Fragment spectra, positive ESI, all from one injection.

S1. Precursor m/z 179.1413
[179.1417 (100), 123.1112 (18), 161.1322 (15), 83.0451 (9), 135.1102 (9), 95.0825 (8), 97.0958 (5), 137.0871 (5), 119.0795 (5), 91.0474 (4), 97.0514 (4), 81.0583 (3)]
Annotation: Tentative composition C12H19O+. Possibly formed in the source. RT 4.5 min.

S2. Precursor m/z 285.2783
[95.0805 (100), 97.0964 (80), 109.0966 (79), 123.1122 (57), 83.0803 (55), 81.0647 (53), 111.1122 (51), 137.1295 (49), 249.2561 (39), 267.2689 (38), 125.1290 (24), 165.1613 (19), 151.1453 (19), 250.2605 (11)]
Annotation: Tentative composition C18H37O2+. Much of the strong signal is not assigned to this ion. RT 4.7 min.

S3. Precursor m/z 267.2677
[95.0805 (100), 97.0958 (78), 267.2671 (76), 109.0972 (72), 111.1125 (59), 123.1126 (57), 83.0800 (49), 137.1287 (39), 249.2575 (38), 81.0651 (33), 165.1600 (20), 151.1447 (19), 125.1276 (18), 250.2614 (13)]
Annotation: The ion is C18H35O+. A better scan would help confirm this. Much of the strong signal is not assigned to this ion. RT 4.7 min.

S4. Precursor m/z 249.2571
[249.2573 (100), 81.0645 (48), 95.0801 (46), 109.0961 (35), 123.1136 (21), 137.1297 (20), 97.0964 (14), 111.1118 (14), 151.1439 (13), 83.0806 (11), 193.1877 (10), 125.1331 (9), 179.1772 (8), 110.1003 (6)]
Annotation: The ion is C18H33+. Much of the strong signal is not assigned to this ion. RT 4.7 min.

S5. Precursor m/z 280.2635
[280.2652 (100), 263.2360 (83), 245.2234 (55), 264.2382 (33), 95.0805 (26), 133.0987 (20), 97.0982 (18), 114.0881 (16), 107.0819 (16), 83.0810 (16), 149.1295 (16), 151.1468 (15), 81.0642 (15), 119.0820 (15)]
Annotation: A weak lead: FA 18:2 amide, C18H33NO, [M+H]+. RT 5.0 min.

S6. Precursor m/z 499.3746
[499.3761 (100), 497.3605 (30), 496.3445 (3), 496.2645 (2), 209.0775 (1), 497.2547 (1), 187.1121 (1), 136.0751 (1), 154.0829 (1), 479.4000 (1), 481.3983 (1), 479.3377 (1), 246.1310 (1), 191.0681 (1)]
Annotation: Formula candidates: C27H51N2O6+ (score 0.16, explains 56%). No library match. RT 5.2 min.

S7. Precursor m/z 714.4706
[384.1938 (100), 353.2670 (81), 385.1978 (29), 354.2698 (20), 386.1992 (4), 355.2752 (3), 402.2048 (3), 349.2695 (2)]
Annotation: Formula candidates: C38H69NO9P+ (score 0.18, explains 100%). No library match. RT 5.2 min.

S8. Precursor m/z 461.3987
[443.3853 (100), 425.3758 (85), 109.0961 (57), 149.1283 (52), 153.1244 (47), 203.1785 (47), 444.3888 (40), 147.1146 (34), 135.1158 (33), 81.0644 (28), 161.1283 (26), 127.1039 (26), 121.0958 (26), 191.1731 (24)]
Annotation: The ion is C30H53O3+. This ion alone may not settle the call. RT 5.6 min.

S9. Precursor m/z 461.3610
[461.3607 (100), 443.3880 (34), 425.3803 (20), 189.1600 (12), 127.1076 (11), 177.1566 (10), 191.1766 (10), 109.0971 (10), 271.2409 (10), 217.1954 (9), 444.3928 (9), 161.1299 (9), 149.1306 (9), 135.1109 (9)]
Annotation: Tentative composition C29H49O4+. RT 5.6 min.

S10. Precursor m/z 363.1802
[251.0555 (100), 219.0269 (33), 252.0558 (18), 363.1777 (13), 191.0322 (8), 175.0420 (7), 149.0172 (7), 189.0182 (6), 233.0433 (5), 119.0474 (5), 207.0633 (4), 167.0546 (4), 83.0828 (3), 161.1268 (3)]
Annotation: Tentative composition C20H27O6+. RT 5.6 min.
Annotated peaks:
  119.0474 C8H7O+
  191.0322 C10H7O4+
  207.0633 C11H11O4+
  219.0269 C11H7O5+
  233.0433 C12H9O5+
  251.0555 C12H11O6+
  363.1777 C20H27O6+ precursor

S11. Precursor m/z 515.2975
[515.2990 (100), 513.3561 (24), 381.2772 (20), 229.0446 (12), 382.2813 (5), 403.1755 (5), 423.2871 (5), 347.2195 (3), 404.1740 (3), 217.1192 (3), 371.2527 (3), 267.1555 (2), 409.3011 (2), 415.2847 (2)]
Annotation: Tentative composition C28H44NaO7+. This ion alone may not settle the call. RT 5.6 min.
Annotated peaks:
  229.0446 C11H10NaO4+
  415.2847 C26H39O4+
  515.2990 C28H44NaO7+ precursor

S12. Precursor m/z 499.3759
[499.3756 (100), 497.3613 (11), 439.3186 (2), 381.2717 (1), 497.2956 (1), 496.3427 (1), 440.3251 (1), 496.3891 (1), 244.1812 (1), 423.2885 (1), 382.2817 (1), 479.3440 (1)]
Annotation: Tentative composition C30H52NaO4+. This ion alone may not settle the call. RT 5.7 min.

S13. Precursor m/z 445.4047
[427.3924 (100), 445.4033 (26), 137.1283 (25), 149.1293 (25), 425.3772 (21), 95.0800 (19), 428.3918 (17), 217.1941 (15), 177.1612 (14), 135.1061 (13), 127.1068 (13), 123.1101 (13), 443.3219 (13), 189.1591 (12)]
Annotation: The ion is C30H53O2+. RT 6.2 min.

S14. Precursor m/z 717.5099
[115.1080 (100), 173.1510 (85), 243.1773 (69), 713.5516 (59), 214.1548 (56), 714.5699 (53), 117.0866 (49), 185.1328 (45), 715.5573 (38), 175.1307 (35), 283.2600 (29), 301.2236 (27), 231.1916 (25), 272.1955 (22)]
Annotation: Formula: undetermined. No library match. RT 6.8 min.

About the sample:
Species: Homo sapiens
Instrument: maXis
Clinical group: healthy
Material: skin
Data set: DrugMetabolism
